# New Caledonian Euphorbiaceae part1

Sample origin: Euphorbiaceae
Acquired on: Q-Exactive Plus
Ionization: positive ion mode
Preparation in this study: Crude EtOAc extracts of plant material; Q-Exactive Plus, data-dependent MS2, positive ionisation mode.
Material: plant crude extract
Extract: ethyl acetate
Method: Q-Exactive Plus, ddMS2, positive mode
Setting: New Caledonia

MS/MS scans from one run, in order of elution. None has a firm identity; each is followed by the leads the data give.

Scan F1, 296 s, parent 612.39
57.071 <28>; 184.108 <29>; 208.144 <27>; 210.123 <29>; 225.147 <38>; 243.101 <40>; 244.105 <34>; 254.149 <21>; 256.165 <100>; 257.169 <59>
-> By mass alone: 57.071 C4H9+.

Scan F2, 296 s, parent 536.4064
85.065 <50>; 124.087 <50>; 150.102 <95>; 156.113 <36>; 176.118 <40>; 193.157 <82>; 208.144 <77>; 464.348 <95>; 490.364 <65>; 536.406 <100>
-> By mass alone: 156.113 C7H14N3O+, 150.102 C8H12N3+, 124.087 C6H10N3+, 85.065 C5H9O+.

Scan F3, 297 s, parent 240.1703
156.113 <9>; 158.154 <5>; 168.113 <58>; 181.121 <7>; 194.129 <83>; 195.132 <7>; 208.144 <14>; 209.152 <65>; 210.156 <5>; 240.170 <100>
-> By mass alone: 168.113 C8H14N3O+, 156.113 C7H14N3O+.

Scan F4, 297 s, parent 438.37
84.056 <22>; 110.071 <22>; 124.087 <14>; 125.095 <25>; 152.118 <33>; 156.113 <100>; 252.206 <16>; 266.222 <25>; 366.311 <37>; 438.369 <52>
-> By mass alone: 156.113 C7H14N3O+, 152.118 C8H14N3+, 124.087 C6H10N3+, 110.071 C5H8N3+.

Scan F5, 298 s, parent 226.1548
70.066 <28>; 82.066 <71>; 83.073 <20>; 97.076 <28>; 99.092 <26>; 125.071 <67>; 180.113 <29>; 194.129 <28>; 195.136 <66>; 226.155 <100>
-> By mass alone: 125.071 C6H9N2O+, 99.092 C5H11N2+, 97.076 C5H9N2+, 82.066 C5H8N+, 70.066 C4H8N+.

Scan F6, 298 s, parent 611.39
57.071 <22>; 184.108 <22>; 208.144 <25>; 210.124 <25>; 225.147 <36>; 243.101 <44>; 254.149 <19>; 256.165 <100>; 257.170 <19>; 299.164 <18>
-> By mass alone: 57.071 C4H9+.

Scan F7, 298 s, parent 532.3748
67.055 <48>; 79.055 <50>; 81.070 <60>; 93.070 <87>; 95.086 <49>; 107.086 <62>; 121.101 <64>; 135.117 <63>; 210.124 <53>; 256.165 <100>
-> By mass alone: 135.117 C10H15+, 121.101 C9H13+, 107.086 C8H11+, 95.086 C7H11+, 93.070 C7H9+, 81.070 C6H9+, 79.055 C6H7+, 67.055 C5H7+.

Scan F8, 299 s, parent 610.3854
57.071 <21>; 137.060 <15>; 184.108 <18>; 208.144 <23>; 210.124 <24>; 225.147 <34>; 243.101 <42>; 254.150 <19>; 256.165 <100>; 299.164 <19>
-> By mass alone: 57.071 C4H9+.

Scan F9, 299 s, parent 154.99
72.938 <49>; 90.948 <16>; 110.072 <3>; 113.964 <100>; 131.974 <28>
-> Reads as inorganic or metal-containing ion. (p = 0.80)

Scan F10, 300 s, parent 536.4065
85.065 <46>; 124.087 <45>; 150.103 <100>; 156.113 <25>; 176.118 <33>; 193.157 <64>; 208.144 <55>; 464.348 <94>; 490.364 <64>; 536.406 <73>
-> By mass alone: 156.113 C7H14N3O+, 150.103 C8H12N3+, 124.087 C6H10N3+, 85.065 C5H9O+.

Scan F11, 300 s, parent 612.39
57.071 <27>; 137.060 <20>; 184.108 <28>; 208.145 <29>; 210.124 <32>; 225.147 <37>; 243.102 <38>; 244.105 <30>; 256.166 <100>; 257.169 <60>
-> By mass alone: 57.071 C4H9+.

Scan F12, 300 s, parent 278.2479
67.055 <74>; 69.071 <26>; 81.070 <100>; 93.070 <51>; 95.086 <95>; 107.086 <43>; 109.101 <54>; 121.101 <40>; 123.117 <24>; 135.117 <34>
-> By mass alone: 135.117 C10H15+, 123.117 C9H15+, 121.101 C9H13+, 109.101 C8H13+, 107.086 C8H11+, 95.086 C7H11+, 93.070 C7H9+, 81.070 C6H9+, 69.071 C5H9+, 67.055 C5H7+.

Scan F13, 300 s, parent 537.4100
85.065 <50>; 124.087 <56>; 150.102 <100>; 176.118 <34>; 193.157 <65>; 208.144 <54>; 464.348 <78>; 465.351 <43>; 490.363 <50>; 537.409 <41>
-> By mass alone: 150.102 C8H12N3+, 124.087 C6H10N3+, 85.065 C5H9O+.

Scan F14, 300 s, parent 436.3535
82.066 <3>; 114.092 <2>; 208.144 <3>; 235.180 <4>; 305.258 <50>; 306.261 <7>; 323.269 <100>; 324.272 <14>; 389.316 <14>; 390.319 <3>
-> Not annotated.

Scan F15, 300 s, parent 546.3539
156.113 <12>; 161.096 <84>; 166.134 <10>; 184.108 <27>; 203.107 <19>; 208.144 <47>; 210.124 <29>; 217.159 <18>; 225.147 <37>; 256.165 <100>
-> By mass alone: 166.134 C9H16N3+, 156.113 C7H14N3O+.
